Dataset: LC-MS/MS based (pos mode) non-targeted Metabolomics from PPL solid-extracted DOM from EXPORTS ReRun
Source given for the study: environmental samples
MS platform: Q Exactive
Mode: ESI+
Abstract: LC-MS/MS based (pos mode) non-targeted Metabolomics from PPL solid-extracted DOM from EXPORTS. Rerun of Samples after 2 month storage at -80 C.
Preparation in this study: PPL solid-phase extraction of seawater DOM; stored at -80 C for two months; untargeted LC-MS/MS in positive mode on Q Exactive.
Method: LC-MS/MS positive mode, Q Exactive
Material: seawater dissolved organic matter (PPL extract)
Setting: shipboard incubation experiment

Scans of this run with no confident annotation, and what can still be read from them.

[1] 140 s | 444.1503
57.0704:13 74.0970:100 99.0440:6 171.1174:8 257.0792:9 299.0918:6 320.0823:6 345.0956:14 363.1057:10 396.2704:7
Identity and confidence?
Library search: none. No confident formula. Fragments with one fitting formula: 171.1174 C13H15+, 99.0440 C5H7O2+, 74.0970 C4H12N+, 57.0704 C4H9+.

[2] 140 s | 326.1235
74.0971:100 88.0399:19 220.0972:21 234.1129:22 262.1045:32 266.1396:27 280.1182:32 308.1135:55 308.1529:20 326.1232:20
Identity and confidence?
Ion C15H20NO7+, likely [M+H]+ of C15H19NO7; structure open.
Assigned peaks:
m/z 74.0971 C4H12N+
m/z 88.0399 C3H6NO2+
m/z 220.0972 C12H14NO3+
m/z 234.1129 C13H16NO3+ (loss of C2H4O4)
m/z 280.1182 C14H18NO5+ (loss of CH2O2)
m/z 308.1135 C15H18NO6+ (loss of H2O)
m/z 326.1232 C15H20NO7+ precursor

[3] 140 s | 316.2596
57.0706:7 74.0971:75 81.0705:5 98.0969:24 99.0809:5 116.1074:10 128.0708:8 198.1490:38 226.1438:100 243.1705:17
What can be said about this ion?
Tentative composition C16H34N3O3+. Another ion of the same compound would help confirm this.
Assigned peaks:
m/z 57.0706 C4H9+
m/z 74.0971 C4H12N+
m/z 81.0705 C6H9+
m/z 98.0969 C6H12N+
m/z 99.0809 C6H11O+
m/z 116.1074 C6H14NO+
m/z 128.0708 C6H10NO2+
m/z 198.1490 C11H20NO2+
m/z 243.1705 C12H23N2O3+ (loss of C4H11N)

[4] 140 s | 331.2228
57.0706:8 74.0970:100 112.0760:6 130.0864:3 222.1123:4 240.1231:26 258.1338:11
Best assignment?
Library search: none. Tentative formulas, best first: C16H31N2O5+ 0.80. If right, neutral C16H30N2O5, [M+H]+. If C16H31N2O5+: main product ions: 258.1338 C12H20NO5+, 112.0760 C6H10NO+, 74.0970 C4H12N+, 57.0706 C4H9+.

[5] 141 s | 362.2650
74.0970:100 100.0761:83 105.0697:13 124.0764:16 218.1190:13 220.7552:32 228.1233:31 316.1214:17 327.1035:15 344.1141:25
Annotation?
Tentative composition C17H36N3O5+. Another ion of the same compound would help confirm this.
Assigned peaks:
m/z 74.0970 C4H12N+
m/z 100.0761 C5H10NO+
m/z 105.0697 C8H9+
m/z 124.0764 C7H10NO+

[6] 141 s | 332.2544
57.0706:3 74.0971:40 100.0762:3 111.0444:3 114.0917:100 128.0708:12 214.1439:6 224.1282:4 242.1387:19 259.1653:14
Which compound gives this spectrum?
Tentative composition C16H34N3O4+.
Assigned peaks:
m/z 74.0971 C4H12N+
m/z 114.0917 C6H12NO+
m/z 128.0708 C6H10NO2+
m/z 214.1439 C11H20NO3+
m/z 259.1653 C12H23N2O4+ (loss of C4H11N)

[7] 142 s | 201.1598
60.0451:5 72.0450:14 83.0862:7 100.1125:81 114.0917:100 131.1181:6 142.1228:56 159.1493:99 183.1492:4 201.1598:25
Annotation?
[M+H]+ of C10H20N2O2; best candidate, uncertain: N,n'-diacetyl-1,6-diaminohexane, CC(=O)NCCCCCCNC(C)=O.
Ranked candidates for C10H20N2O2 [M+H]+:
59% N,n'-diacetyl-1,6-diaminohexane, CC(=O)NCCCCCCNC(C)=O
41% none of these
Assigned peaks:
m/z 60.0451 C2H6NO+
m/z 72.0450 C3H6NO+
m/z 83.0862 C6H11+
m/z 100.1125 C6H14N+
m/z 114.0917 C6H12NO+ (loss of C4H9NO)
m/z 131.1181 C6H15N2O+ (loss of C4H6O)
m/z 142.1228 C8H16NO+ (loss of C2H5NO)
m/z 159.1493 C8H19N2O+ (loss of C2H2O)
m/z 183.1492 C10H19N2O+ (loss of H2O)
m/z 201.1598 C10H21N2O2+ precursor

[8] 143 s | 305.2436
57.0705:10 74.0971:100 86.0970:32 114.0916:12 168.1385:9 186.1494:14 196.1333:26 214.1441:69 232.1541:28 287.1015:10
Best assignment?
Ion C15H33N2O4+, likely [M+NH4]+ of C15H29NO4; structure open.
Assigned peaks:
m/z 57.0705 C4H9+
m/z 74.0971 C4H12N+
m/z 86.0970 C5H12N+
m/z 114.0916 C6H12NO+
m/z 186.1494 C10H20NO2+
m/z 232.1541 C11H22NO4+ (loss of C4H11N)

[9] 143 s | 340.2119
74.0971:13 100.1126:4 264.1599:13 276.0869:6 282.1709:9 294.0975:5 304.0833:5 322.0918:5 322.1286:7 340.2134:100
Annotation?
Tentative composition C18H30NO5+.
Assigned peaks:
m/z 74.0971 C4H12N+
m/z 100.1126 C6H14N+
m/z 264.1599 C15H22NO3+ (loss of C3H8O2)
m/z 282.1709 C15H24NO4+ (loss of C3H6O)
m/z 340.2134 C18H30NO5+ precursor

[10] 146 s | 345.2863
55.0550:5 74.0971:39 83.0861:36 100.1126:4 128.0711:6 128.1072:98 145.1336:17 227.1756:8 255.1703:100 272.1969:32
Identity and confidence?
Tentative composition C17H37N4O3+. Another ion of the same compound would help confirm this.
Assigned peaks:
m/z 55.0550 C4H7+
m/z 74.0971 C4H12N+
m/z 83.0861 C6H11+
m/z 128.0711 C6H10NO2+
m/z 128.1072 C7H14NO+
m/z 145.1336 C7H17N2O+
m/z 227.1756 C12H23N2O2+
m/z 272.1969 C13H26N3O3+ (loss of C4H11N)

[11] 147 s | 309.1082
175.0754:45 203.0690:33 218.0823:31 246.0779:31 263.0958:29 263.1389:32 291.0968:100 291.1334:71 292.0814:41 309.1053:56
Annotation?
Tentative composition C14H17N2O6+. A better scan would help confirm this.

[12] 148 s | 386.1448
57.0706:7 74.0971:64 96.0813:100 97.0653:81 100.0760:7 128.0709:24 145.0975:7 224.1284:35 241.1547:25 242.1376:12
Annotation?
Tentative composition C17H24NO9+. A better scan would help confirm this.
Assigned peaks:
m/z 57.0706 C4H9+
m/z 97.0653 C6H9O+
m/z 224.1284 C12H18NO3+

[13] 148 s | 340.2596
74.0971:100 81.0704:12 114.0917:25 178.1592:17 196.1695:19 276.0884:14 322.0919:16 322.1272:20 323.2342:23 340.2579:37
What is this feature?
Ion C18H34N3O3+, likely [M+H]+ of C18H33N3O3; structure open.
Assigned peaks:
m/z 74.0971 C4H12N+
m/z 81.0704 C6H9+
m/z 114.0917 C6H12NO+
m/z 178.1592 C12H20N+
m/z 196.1695 C12H22NO+
m/z 323.2342 C18H31N2O3+ (loss of NH3)
m/z 340.2579 C18H34N3O3+ precursor

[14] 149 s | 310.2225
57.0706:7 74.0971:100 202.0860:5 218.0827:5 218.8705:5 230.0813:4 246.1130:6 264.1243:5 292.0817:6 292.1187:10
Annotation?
Tentative composition C14H32NO6+.
Assigned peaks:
m/z 57.0706 C4H9+
m/z 74.0971 C4H12N+

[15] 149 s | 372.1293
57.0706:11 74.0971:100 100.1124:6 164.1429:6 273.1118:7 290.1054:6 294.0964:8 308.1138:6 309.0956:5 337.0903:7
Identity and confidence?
Tentative composition C16H22NO9+.
Assigned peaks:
m/z 57.0706 C4H9+
m/z 74.0971 C4H12N+
m/z 100.1124 C6H14N+
m/z 164.1429 C11H18N+
m/z 308.1138 C15H18NO6+ (loss of CH2O2 + H2O)

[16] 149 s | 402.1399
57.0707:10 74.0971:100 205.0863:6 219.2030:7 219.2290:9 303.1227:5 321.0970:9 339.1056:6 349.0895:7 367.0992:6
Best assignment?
Tentative composition C17H24NO10+. Another ion of the same compound would help confirm this.
Assigned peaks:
m/z 57.0707 C4H9+
m/z 205.0863 C12H13O3+
m/z 321.0970 C16H17O7+ (loss of CH7NO3)

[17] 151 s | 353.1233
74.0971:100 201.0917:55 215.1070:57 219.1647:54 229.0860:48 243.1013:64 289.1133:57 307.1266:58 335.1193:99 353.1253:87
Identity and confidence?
Ion C17H21O8+, likely [M+H]+ of C17H20O8; structure open.
Assigned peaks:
m/z 201.0917 C13H13O2+
m/z 215.1070 C14H15O2+
m/z 229.0860 C14H13O3+
m/z 243.1013 C15H15O3+
m/z 353.1253 C17H21O8+ precursor

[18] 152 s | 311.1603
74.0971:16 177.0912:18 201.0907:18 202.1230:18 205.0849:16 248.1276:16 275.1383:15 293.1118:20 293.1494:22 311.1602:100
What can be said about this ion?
Reads as calcium adduct ion (CaC9H27N4O5+).

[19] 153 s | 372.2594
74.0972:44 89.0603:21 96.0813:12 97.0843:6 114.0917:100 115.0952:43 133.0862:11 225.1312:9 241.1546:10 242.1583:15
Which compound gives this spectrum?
Ion formula C16H38NO8+; adduct and structure open. A better scan would help confirm this.
Assigned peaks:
m/z 89.0603 C4H9O2+
m/z 133.0862 C6H13O3+

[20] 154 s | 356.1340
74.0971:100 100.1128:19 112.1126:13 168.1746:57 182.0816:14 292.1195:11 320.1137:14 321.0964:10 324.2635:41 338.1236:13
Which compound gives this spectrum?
Ion C16H22NO8+, likely [M+H]+ of C16H21NO8; structure open.
Assigned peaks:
m/z 74.0971 C4H12N+
m/z 100.1128 C6H14N+
m/z 112.1126 C7H14N+
m/z 182.0816 C9H12NO3+
m/z 292.1195 C15H18NO5+ (loss of CH2O2 + H2O)
m/z 320.1137 C16H18NO6+ (loss of 2 H2O)
m/z 338.1236 C16H20NO7+ (loss of H2O)

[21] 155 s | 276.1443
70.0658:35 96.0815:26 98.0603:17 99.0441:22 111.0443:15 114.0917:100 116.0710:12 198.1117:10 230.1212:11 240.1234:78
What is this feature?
Ion C12H22NO6+, likely [M+H]+ of C12H21NO6; structure open.
Assigned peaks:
m/z 70.0658 C4H8N+
m/z 96.0815 C6H10N+
m/z 98.0603 C5H8NO+
m/z 99.0441 C5H7O2+
m/z 111.0443 C6H7O2+
m/z 114.0917 C6H12NO+
m/z 116.0710 C5H10NO2+
m/z 240.1234 C12H18NO4+ (loss of 2 H2O)

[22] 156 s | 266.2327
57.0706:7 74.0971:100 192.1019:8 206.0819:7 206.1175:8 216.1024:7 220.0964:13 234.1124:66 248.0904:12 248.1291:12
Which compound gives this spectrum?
Tentative composition C13H32NO4+. This spectrum alone may not be enough to confirm it.

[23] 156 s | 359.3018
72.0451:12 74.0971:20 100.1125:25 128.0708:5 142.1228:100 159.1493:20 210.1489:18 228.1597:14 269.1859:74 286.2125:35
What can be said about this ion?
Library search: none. No confident formula. Fragments with one fitting formula: 159.1493 C8H19N2O+, 142.1228 C8H16NO+, 128.0708 C6H10NO2+, 100.1125 C6H14N+, 74.0971 C4H12N+, 72.0451 C3H6NO+.

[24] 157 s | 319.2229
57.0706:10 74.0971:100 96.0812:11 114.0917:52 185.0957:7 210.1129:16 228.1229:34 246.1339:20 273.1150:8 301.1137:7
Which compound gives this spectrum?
Ion C15H31N2O5+, likely [M+NH4]+ of C15H27NO5; structure open.
Assigned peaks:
m/z 57.0706 C4H9+
m/z 74.0971 C4H12N+
m/z 96.0812 C6H10N+
m/z 114.0917 C6H12NO+
m/z 246.1339 C11H20NO5+ (loss of C4H11N)

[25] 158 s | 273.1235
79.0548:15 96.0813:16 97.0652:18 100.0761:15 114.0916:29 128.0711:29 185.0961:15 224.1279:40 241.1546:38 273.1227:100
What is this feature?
Tentative composition C15H17N2O3+.
Assigned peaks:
m/z 79.0548 C6H7+
m/z 96.0813 C6H10N+
m/z 97.0652 C6H9O+
m/z 100.0761 C5H10NO+
m/z 114.0916 C6H12NO+
m/z 128.0711 C6H10NO2+
m/z 185.0961 C13H13O+ (loss of C2H4N2O2)
m/z 273.1227 C15H17N2O3+ precursor

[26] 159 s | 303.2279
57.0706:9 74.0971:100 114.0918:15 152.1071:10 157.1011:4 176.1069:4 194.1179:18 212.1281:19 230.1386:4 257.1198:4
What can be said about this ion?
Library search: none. Tentative formulas, best first: C15H31N2O4+ 0.21. Fragments with one fitting formula: 114.0918 C6H12NO+, 74.0971 C4H12N+.

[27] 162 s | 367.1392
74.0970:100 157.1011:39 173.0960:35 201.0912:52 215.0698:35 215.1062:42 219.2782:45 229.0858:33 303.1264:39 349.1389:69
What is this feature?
Ion C18H23O8+, likely [M+H]+ of C18H22O8; structure open.
Assigned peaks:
m/z 157.1011 C12H13+
m/z 173.0960 C12H13O+
m/z 201.0912 C13H13O2+
m/z 229.0858 C14H13O3+

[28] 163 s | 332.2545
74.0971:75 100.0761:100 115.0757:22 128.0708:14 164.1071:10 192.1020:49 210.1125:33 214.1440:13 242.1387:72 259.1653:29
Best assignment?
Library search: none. No confident formula. Fragments with one fitting formula: 128.0708 C6H10NO2+, 115.0757 C6H11O2+, 100.0761 C5H10NO+, 74.0971 C4H12N+.

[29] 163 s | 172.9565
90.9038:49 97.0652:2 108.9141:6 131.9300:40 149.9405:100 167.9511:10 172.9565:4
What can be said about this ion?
Reads as inorganic or metal-containing ion.

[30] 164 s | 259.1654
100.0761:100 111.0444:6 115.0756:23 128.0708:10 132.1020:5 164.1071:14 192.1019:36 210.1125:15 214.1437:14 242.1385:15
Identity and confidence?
Ion C12H23N2O4+, likely [M+H]+ of C12H22N2O4; structure open.
Assigned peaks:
m/z 100.0761 C5H10NO+
m/z 111.0444 C6H7O2+
m/z 115.0756 C6H11O2+
m/z 128.0708 C6H10NO2+
m/z 132.1020 C6H14NO2+
m/z 164.1071 C10H14NO+ (loss of C2H9NO3)
m/z 192.1019 C11H14NO2+ (loss of CH9NO2)
m/z 210.1125 C11H16NO3+ (loss of CH7NO)
m/z 214.1437 C11H20NO3+ (loss of CH3NO)
m/z 242.1385 C12H20NO4+ (loss of NH3)
